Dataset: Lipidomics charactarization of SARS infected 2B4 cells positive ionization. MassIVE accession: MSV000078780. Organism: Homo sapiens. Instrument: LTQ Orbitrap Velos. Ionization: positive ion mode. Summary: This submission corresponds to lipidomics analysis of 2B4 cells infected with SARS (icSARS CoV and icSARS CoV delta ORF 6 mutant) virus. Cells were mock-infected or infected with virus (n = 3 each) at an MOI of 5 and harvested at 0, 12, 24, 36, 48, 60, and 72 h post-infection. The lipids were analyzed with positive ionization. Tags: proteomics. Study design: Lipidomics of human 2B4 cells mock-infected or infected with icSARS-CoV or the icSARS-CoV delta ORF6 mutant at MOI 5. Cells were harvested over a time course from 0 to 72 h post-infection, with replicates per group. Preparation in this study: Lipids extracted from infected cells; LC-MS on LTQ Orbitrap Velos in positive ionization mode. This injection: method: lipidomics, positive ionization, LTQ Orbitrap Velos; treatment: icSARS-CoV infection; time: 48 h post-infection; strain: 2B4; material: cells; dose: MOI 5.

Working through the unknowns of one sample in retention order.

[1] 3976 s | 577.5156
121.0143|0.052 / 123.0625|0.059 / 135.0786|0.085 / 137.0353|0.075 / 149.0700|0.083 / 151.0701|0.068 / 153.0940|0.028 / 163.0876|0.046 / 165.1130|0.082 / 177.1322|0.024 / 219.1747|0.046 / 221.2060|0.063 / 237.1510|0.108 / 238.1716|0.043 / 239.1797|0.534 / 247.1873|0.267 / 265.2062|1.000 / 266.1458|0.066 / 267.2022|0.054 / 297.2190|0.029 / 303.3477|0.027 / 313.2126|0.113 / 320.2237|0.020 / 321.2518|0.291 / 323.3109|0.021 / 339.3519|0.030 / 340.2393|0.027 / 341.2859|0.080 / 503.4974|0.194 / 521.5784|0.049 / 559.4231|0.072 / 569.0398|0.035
The ion is C37H69O4+. A better scan would help confirm this.

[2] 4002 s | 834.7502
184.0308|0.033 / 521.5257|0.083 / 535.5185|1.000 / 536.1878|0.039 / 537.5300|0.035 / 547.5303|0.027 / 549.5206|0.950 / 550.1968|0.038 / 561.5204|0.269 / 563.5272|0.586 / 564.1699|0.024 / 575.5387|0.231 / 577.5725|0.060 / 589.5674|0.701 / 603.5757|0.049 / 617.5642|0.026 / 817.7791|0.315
Best ion formula, uncertain: C52H100NO6+. A better scan would help confirm this. Confidence 0.70.

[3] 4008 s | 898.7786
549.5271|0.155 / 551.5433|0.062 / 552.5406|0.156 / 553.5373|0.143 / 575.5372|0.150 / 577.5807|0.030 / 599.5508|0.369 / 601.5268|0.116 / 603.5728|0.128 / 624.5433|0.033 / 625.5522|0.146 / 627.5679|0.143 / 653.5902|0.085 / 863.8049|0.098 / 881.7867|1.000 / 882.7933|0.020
Main product ions: 625.5522 C42H73O3+, 575.5372 C38H71O3+. Best ion formula, uncertain: C57H104NO6+.

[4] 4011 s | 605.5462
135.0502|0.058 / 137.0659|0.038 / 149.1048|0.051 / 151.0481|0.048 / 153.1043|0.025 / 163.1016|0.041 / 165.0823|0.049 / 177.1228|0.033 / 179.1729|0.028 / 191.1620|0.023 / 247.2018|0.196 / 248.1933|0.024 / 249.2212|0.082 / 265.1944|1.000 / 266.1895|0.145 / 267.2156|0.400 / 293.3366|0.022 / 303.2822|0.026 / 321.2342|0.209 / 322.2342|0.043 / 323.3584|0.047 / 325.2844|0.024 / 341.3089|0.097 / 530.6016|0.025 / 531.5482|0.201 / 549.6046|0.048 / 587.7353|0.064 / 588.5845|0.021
Losses from the precursor: C2H2O3 to 531.5482. Ion C39H73O4+, likely [M+H-H2O]+ of C39H74O5; structure open. Likely class: Glycerolipids. A better scan would help confirm this. Confidence 0.88.

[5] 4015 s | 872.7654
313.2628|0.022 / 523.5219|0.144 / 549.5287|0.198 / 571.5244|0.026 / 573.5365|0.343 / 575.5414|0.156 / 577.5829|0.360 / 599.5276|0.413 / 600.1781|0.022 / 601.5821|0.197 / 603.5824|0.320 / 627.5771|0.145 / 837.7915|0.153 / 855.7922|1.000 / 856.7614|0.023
Best ion formula, uncertain: C55H102NO6+.

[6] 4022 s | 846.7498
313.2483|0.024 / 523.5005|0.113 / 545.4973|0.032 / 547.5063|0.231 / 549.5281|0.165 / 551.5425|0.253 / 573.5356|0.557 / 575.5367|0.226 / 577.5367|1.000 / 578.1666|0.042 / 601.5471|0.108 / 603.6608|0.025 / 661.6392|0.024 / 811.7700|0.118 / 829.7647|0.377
The ion is C53H100NO6+. A better scan would help confirm this.

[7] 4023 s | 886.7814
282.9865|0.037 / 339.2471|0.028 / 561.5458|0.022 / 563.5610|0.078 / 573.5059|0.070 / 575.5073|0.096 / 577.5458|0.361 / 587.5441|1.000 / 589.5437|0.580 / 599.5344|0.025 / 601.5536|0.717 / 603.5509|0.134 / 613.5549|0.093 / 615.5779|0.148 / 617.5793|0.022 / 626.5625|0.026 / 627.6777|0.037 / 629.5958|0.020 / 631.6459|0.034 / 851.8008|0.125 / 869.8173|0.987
Best ion formula, uncertain: C56H104NO6+. A better scan would help confirm this.

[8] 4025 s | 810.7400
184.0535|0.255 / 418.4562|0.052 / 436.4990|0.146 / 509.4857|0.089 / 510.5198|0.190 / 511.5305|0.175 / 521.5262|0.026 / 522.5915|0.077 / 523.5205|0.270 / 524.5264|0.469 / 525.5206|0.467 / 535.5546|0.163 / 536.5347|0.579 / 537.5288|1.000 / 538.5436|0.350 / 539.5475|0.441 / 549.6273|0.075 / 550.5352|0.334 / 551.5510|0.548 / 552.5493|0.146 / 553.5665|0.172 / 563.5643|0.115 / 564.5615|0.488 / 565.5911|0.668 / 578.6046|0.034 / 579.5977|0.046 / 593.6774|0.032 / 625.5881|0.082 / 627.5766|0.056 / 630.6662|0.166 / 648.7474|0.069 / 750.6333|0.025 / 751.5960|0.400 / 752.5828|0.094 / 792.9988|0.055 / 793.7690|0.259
Best ion formula, uncertain: C50H98NO6+. What was isolated is the M+2 isotope of that ion.

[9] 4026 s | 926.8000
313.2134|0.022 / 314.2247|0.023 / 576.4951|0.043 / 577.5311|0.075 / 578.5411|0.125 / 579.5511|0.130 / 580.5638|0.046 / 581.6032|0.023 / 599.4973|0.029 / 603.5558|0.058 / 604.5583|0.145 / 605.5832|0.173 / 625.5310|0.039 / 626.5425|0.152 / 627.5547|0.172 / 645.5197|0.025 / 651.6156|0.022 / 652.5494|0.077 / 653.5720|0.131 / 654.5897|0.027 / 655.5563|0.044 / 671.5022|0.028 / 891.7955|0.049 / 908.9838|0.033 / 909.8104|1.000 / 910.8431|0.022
Best ion formula, uncertain: C59H106NO6+. What was isolated is the M+2 isotope of that ion.

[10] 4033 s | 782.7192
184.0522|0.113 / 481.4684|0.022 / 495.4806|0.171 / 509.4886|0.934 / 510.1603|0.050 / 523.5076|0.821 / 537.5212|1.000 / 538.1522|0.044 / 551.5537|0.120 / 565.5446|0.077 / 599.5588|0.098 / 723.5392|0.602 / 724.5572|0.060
Peaks explained: 537.5212 C35H69O3+, 509.4886 C33H65O3+. Best ion formula, uncertain: C48H96NO6+.

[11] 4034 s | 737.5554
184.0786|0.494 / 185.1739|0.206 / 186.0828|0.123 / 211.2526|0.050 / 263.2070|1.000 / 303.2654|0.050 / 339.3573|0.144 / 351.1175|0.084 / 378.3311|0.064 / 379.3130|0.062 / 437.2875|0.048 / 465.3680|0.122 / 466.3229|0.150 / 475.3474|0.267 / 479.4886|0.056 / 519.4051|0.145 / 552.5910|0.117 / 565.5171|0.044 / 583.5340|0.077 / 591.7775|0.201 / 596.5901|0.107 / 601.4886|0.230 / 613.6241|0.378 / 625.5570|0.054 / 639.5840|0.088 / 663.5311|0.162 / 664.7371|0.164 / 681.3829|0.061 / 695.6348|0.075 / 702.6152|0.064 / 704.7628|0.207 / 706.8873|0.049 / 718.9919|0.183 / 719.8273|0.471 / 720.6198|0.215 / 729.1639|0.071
Best ion formula, uncertain: C42H78N2O6P+. A better scan would help confirm this.

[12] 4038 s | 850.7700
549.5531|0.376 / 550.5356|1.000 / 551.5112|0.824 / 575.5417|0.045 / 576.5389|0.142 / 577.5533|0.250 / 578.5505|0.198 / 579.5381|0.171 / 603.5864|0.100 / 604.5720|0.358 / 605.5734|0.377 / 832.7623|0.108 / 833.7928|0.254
Losses from the precursor: H2O to 832.7623. Best ion formula, uncertain: C53H102NO6+. What was isolated is the M+2 isotope of that ion.

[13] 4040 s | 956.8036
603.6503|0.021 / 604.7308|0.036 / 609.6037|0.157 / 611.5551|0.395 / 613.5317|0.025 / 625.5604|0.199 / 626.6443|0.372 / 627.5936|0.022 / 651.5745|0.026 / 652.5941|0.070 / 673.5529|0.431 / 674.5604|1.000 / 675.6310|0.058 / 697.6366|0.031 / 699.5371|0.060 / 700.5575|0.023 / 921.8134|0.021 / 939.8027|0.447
Best ion formula, uncertain: C63H106NO5+. A better scan would help confirm this. Confidence 0.65.

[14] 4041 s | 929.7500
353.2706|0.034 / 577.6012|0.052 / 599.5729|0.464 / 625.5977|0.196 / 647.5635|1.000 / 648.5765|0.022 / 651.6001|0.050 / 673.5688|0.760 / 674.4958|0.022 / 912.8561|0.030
The ion is C59H102NaO6+. A better scan would help confirm this. Confidence 0.97.

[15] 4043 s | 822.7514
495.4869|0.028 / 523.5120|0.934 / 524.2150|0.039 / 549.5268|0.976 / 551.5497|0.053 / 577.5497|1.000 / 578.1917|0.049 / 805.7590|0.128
The ion is C51H100NO6+. A better scan would help confirm this.

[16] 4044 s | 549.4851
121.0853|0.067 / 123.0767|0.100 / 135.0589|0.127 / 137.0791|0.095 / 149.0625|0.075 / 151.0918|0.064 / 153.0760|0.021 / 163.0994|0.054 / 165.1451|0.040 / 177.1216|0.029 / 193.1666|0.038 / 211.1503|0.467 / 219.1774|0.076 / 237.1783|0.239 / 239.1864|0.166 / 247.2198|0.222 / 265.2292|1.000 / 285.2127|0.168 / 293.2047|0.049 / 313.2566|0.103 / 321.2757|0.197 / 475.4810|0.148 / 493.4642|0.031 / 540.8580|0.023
The ion is C35H65O4+. A better scan would help confirm this. Some main peaks are unassigned, so the spectrum may be mixed.
